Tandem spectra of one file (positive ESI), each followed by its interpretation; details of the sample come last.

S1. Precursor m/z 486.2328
strong (>30%): 137.0599 [C8H9O2+] 177.0916 [C11H13O2+] 257.1516 275.1652 [C17H23O3+]
medium (5-30%): 141.0165 163.0764 [C10H11O2+] 178.0933 233.1524 247.1676 277.2149
Annotation: Ion C23H36NO10+, likely [M+NH4]+ of C23H32O10; structure open. This scan alone may not settle the call. tR 4.3 min.

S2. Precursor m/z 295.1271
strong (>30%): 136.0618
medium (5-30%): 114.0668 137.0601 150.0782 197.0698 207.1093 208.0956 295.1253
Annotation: Low-mass fragments fit 137.0601 C8H9O2+, 136.0618 C5H6N5+. Often a marker: 136.0618 (protonated adenine); isomers are possible. No formula scored well. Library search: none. tR 0.8 min.

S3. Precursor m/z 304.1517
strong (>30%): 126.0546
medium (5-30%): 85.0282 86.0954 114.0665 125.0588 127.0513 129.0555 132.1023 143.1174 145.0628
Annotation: Low-mass fragments fit 132.1023 C6H14NO2+, 126.0546 C6H8NO2+, 114.0665 C4H8N3O+, 85.0282 C4H5O2+. No formula scored well. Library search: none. tR 0.7 min.

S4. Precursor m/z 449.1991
strong (>30%): 273.1679 [C12H26NaO5+ (C6H8O6 lost)]
medium (5-30%): 103.0389 [C4H7O3+] 274.1718 393.2102 [C16H34NaO9+ (C2O2 lost)] 449.1980 [precursor]
Annotation: Ion C18H34NaO11+, likely [M+Na]+ of C18H34O11; structure open. Likely class: Organooxygen compounds. tR 3.0 min.

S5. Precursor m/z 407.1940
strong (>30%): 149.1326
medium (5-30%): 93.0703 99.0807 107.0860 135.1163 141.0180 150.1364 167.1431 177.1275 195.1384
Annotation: Low-mass fragments fit 167.1431 C11H19O+, 149.1326 C11H17+, 107.0860 C8H11+, 99.0807 C6H11O+, 93.0703 C7H9+. No formula scored well. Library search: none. tR 3.5 min.

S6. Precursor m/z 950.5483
strong (>30%): 255.2106 [C19H27+] 273.2208 [C19H29O+] 291.2319 [C19H31O2+] 489.2451 [C37H31N+•]
medium (5-30%): 141.0180 [C6H5O4+] 159.0280 [C6H7O5+] 256.2145 274.2243 431.2432 [C25H35O6+] 449.2561 [C28H35NO4+•]
Annotation: Tentatively Androsterone glucuronide, CC12CCC3C(CCC4CC(OC5OC(C(=O)O)C(O)C(O)C5O)CCC43C)C1CCC2=O or a related isomer (C25H38O8, [2M+NH4]+). Likely class: Steroids and steroid derivatives. This ion alone may not settle the call. tR 4.8 min.

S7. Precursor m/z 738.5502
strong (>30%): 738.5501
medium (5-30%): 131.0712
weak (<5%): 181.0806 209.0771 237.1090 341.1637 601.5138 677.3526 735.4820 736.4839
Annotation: The ion is C40H77NNaO9+. This ion alone may not settle the call. tR 9.5 min.

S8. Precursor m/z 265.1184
strong (>30%): 84.0453 [C4H6NO+ (C9H11NO3 lost)] 91.0547 [C7H7+ (C6H10N2O4 lost)] 130.0496 [C5H8NO3+ (C8H9NO lost)]
medium (5-30%): 131.0534 136.0766 [C8H10NO+ (C5H7NO3 lost)]
weak (<5%): 92.0580 101.0723
Annotation: Tentative composition C13H17N2O4+. This scan alone may not settle the call. tR 1.2 min.

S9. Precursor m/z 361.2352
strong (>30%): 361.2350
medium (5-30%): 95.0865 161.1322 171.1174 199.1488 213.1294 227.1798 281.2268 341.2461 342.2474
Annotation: Tentative composition C20H34NaO4+. This scan alone may not settle the call. tR 4.8 min.

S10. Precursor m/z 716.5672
strong (>30%): 264.2690 [C18H34N+]
medium (5-30%): 184.0734 252.2691 [C17H34N+] 265.2727 282.2798 [C18H36NO+] 506.4967 518.4925 [C34H64NO2+ (C6H14O7 lost)] 519.4963 536.5051 [C34H66NO3+ (C6H12O6 lost)] 537.5045 [C38H65O+ (C2H13NO8 lost)]
Annotation: Likely the lipid HexCer 34:1;O3 (C40H77NO9, [M+H]+). tR 9.5 min.

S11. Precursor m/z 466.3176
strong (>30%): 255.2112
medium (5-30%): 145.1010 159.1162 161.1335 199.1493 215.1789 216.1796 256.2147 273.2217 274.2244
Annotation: Low-mass fragments fit 145.1010 C11H13+. No formula scored well. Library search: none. tR 4.7 min.

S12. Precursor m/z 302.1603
strong (>30%): 85.0288 [C4H5O2+] 126.0545 [C6H8NO2+ (C8H16O4 lost)] 129.0546 [C6H9O3+ (C8H15NO3 lost)]
medium (5-30%): 86.0970 [C5H12N+] 113.0607 [C6H9O2+ (C8H15NO4 lost)] 114.0653 132.1047 141.0171 144.1019 [C7H14NO2+ (C7H10O4 lost)] 302.1578 [precursor]
Annotation: Tentatively the lipid CAR 7:2;O2 (C14H23NO6, [M+H]+). tR 0.7 min.

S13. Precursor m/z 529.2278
strong (>30%): 130.0497 [C5H8NO3+] 265.1172 287.1006 [C12H17NO7+•]
medium (5-30%): 129.0645 147.0771 [C5H11N2O3+] 169.0564 248.0895 266.1204 270.0742 288.1046
Annotation: The ion is C26H33N4O8+. Likely class: Carboxylic acids and derivatives. tR 1.6 min.

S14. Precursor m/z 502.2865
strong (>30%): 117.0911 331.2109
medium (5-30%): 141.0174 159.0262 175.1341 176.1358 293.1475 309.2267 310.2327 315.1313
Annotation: Low-mass fragments fit 117.0911 C6H13O2+. No formula scored well. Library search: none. tR 3.4 min.

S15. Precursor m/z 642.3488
strong (>30%): 333.0630 [C19H11NO5+•] 337.2514 412.2857 [C26H38NO3+] 413.2885
medium (5-30%): 227.1426 [C16H19O+] 319.2434 320.2424 [C16H34NO5+] 334.0672 338.2547 430.2946 [C26H40NO4+]
Annotation: Tentatively CC(CCC(=O)NCC(=O)O)C1CCC2C3C(O)CC4CC(OC5OC(C(=O)O)C(O)C(O)C5O)CCC4(C)C3CC(O)C12C or a related isomer (C32H51NO12, [M+H]+). Likely class: Steroids and steroid derivatives. tR 3.8 min.
Ranked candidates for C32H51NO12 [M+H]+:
  CC(CCC(=O)NCC(=O)O)C1CCC2C3C(O)CC4CC(OC5OC(C(=O)O)C(O)C(O)C5O)CCC4(C)C3CC(O)C12C, p=0.43
  CC(CCC(=O)NCC(=O)O)C1CCC2C3CCC4CC(OC5OC(C(=O)O)C(O)C(O)C5O)CC(O)C4(C)C3CC(O)C12C, p=0.09
  none of these, p=0.48

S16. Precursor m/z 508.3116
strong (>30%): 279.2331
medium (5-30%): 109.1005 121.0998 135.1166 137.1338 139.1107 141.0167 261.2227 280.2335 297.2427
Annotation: Ion C24H46NO10+, likely [M+NH4]+ of C24H42O10; structure open. tR 5.1 min.

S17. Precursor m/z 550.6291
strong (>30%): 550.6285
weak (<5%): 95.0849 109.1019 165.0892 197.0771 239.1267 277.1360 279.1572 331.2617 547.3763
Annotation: Tentative composition C38H80N+. tR 9.5 min.

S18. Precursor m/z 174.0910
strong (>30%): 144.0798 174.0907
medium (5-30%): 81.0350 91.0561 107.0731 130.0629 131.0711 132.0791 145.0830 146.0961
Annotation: The ion is C11H12NO+. This scan alone may not settle the call. tR 0.8 min.

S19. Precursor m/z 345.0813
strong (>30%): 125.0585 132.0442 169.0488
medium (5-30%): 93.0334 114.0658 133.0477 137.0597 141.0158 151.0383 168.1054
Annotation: Losses from the precursor: C6H8O6 to 169.0488. Low-mass fragments fit 114.0658 C4H8N3O+, 93.0334 C6H5O+. No formula scored well. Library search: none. tR 0.9 min.

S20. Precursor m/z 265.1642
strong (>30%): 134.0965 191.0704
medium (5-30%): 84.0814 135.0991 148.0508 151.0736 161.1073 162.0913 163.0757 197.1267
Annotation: Tentative composition C12H25O6+. This ion alone may not settle the call. Some main peaks are unassigned, so the spectrum may be mixed. tR 3.2 min.

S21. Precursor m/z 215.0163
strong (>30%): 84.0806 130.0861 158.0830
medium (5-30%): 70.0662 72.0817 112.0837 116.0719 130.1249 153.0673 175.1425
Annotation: No formula scored well. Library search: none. tR 0.3 min.

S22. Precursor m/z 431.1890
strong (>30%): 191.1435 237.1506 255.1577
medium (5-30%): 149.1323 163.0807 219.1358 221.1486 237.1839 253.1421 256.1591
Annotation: Losses from the precursor: C6H8O6 to 255.1577. Low-mass fragments fit 149.1323 C11H17+. No formula scored well. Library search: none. tR 3.6 min.

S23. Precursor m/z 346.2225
strong (>30%): 107.0856 [C8H11+] 135.1167 [C10H15+] 141.0185 [C6H5O4+] 153.1275 [C10H17O+ (C7H15NO5 lost)]
medium (5-30%): 85.0288 [C4H5O2+] 93.0699 [C7H9+] 95.0856 [C7H11+] 136.1206 159.0287 [C6H7O5+ (C11H25NO lost)] 344.2431
Annotation: The ion is C17H32NO6+. This scan alone may not settle the call. tR 3.4 min.

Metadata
Source: Homo sapiens
Mass spectrometer: maXis
Study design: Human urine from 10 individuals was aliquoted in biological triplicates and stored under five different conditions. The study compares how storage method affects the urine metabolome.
Run details: treatment: flash freeze; material: urine
Project: Urine Storage Study 5.16.22
